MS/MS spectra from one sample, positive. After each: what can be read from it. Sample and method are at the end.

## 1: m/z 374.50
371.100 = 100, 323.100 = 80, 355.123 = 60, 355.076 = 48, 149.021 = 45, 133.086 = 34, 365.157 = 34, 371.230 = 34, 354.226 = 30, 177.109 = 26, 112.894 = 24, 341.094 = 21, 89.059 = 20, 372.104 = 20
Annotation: Reads as siloxane background ion. This scan alone may not settle the call. (p = 0.93). Observed at 610 s.

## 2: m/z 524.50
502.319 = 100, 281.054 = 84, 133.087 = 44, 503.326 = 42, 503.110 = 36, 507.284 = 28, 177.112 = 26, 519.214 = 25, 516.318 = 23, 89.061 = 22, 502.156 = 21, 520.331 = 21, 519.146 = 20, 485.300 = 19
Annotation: Reads as siloxane background ion. This scan alone may not settle the call. (p = 0.93). Observed at 610 s.

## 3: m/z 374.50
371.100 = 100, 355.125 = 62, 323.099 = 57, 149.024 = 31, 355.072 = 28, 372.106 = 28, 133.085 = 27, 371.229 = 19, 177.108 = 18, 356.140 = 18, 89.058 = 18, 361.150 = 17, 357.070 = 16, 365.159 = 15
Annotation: Reads as siloxane background ion. This scan alone may not settle the call. (p = 0.93). Observed at 610 s.

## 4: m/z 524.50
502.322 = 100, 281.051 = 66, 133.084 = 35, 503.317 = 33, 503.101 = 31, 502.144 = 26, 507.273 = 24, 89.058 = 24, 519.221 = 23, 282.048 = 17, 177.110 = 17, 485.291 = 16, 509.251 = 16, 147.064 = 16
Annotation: Reads as siloxane background ion. This scan alone may not settle the call. (p = 0.93). Observed at 610 s.

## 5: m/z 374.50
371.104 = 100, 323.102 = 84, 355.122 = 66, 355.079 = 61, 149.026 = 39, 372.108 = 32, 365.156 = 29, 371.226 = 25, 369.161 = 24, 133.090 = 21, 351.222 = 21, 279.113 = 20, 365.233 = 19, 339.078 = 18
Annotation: Reads as siloxane background ion. This scan alone may not settle the call. (p = 0.93). Observed at 611 s.

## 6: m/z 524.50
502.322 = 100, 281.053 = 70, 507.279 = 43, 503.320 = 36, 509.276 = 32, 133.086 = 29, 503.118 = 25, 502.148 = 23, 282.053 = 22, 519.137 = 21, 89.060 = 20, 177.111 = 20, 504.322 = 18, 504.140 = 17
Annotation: Reads as siloxane background ion. This scan alone may not settle the call. (p = 0.93). Observed at 611 s.

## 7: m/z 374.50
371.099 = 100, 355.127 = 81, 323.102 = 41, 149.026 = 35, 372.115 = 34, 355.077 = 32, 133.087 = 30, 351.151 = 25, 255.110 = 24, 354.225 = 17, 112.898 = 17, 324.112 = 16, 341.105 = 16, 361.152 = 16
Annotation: Reads as siloxane background ion. This scan alone may not settle the call. (p = 0.93). Observed at 612 s.

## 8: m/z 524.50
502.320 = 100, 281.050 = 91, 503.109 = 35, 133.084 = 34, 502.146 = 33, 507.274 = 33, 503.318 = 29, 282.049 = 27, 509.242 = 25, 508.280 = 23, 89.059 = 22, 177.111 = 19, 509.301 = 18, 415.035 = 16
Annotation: Reads as siloxane background ion. This scan alone may not settle the call. (p = 0.93). Observed at 612 s.

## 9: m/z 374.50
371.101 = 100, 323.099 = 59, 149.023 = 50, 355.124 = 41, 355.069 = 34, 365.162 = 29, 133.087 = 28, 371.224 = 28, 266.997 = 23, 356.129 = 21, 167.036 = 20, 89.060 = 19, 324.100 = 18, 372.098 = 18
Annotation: Reads as siloxane background ion. This scan alone may not settle the call. (p = 0.93). Observed at 612 s.

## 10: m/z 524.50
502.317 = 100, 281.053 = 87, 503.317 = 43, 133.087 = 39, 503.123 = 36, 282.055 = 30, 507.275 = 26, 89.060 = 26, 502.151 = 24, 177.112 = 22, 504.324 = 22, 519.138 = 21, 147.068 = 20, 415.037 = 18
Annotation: Reads as siloxane background ion. This scan alone may not settle the call. (p = 0.93). Observed at 612 s.

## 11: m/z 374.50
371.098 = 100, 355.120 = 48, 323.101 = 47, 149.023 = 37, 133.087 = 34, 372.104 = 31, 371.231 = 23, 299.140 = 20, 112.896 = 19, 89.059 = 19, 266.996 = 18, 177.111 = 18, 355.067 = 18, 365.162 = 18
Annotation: Reads as siloxane background ion. This scan alone may not settle the call. (p = 0.93). Observed at 613 s.

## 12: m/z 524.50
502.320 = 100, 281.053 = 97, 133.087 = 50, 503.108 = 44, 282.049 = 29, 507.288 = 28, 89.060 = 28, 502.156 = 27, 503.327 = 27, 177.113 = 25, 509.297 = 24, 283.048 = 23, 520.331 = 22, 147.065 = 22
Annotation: Reads as siloxane background ion. This scan alone may not settle the call. (p = 0.93). Observed at 613 s.

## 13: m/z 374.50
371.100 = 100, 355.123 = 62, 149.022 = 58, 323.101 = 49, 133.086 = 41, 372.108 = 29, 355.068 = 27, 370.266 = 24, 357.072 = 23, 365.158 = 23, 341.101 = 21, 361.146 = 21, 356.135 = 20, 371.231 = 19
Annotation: Reads as siloxane background ion. This scan alone may not settle the call. (p = 0.93). Observed at 614 s.

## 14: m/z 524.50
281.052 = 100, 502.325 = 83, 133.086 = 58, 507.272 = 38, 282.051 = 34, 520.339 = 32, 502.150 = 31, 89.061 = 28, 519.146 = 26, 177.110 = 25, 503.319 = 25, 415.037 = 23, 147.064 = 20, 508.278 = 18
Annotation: Reads as siloxane background ion. This scan alone may not settle the call. (p = 0.93). Observed at 614 s.

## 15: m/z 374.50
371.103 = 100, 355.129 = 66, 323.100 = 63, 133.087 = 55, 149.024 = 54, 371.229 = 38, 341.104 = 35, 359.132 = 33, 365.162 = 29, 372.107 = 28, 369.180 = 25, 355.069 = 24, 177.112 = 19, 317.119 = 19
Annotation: Reads as siloxane background ion. This scan alone may not settle the call. (p = 0.93). Observed at 614 s.

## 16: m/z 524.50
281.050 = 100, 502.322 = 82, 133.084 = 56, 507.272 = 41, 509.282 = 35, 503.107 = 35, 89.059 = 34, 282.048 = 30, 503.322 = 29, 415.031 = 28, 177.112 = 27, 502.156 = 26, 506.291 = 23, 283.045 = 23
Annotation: Reads as siloxane background ion. This scan alone may not settle the call. (p = 0.93). Observed at 614 s.

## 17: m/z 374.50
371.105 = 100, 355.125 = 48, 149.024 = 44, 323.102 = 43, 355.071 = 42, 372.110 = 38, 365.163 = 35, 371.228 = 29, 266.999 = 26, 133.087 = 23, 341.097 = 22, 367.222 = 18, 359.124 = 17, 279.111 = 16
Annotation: Reads as siloxane background ion. This scan alone may not settle the call. (p = 0.93). Observed at 615 s.

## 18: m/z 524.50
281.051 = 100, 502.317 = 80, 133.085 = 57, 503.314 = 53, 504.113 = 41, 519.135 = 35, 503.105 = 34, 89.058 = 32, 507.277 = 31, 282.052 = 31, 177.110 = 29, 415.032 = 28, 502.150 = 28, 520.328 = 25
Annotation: Reads as siloxane background ion. This scan alone may not settle the call. (p = 0.93). Observed at 615 s.

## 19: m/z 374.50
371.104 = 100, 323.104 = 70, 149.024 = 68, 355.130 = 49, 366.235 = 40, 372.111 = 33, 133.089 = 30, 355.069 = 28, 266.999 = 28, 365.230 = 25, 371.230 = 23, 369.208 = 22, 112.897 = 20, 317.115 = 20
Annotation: Reads as siloxane background ion. This scan alone may not settle the call. (p = 0.93). Observed at 616 s.

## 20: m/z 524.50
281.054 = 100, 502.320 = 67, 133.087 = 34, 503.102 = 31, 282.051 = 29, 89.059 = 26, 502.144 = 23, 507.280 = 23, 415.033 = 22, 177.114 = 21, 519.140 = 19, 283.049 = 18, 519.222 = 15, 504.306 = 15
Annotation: Reads as siloxane background ion. This scan alone may not settle the call. (p = 0.93). Observed at 616 s.

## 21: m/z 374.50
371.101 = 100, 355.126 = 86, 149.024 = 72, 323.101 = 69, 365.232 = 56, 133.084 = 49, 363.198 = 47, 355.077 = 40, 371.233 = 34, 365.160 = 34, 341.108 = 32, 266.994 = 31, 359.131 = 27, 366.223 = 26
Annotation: Reads as siloxane background ion. This scan alone may not settle the call. (p = 0.93). Observed at 616 s.

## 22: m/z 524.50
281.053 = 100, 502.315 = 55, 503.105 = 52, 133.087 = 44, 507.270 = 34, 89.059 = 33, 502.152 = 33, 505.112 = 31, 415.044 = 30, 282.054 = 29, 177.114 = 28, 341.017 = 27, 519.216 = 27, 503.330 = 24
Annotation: Reads as siloxane background ion. This scan alone may not settle the call. (p = 0.93). Observed at 617 s.

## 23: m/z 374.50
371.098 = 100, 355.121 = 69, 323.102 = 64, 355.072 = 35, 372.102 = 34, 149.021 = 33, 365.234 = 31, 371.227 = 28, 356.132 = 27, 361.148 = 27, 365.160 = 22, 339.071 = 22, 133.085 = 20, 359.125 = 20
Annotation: Reads as siloxane background ion. This scan alone may not settle the call. (p = 0.93). Observed at 617 s.

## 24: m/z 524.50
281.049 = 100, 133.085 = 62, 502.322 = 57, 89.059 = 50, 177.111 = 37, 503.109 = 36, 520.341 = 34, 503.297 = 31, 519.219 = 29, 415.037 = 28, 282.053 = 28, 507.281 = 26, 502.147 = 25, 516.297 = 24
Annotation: Reads as siloxane background ion. This scan alone may not settle the call. (p = 0.93). Observed at 617 s.

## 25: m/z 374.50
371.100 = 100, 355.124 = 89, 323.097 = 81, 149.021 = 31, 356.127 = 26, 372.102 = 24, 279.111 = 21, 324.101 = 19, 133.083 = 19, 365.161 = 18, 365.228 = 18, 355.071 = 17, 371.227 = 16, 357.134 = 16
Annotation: Reads as siloxane background ion. This scan alone may not settle the call. (p = 0.93). Observed at 618 s.

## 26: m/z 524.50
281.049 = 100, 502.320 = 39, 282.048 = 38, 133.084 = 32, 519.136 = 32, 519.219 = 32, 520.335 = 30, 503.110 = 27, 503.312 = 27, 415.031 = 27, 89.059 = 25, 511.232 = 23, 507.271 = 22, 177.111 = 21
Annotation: Reads as siloxane background ion. This scan alone may not settle the call. (p = 0.93). Observed at 618 s.

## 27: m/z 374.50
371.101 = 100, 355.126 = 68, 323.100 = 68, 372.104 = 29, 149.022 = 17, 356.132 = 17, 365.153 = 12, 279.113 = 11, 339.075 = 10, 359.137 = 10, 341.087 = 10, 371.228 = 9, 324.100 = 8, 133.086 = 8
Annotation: Reads as siloxane background ion. This scan alone may not settle the call. (p = 0.93). Observed at 619 s.

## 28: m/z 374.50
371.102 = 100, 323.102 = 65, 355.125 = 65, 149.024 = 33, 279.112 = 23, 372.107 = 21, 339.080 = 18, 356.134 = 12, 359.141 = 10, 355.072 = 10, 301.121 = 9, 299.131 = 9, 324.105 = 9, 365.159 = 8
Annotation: Reads as siloxane background ion. This scan alone may not settle the call. (p = 0.93). Observed at 619 s.

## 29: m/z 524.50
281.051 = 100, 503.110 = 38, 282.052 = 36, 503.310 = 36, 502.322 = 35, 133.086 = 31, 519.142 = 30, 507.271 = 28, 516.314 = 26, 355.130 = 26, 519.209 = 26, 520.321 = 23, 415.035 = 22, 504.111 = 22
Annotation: Reads as siloxane background ion. This scan alone may not settle the call. (p = 0.93). Observed at 619 s.

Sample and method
Species: Homo sapiens
Mass spectrometer: TripleTOF 5600+
Study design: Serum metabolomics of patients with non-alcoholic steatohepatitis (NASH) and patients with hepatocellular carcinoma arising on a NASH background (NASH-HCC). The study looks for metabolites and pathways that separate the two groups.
This injection: material: serum; clinical group: NASH without carcinoma; method: SWATH positive mode
Study: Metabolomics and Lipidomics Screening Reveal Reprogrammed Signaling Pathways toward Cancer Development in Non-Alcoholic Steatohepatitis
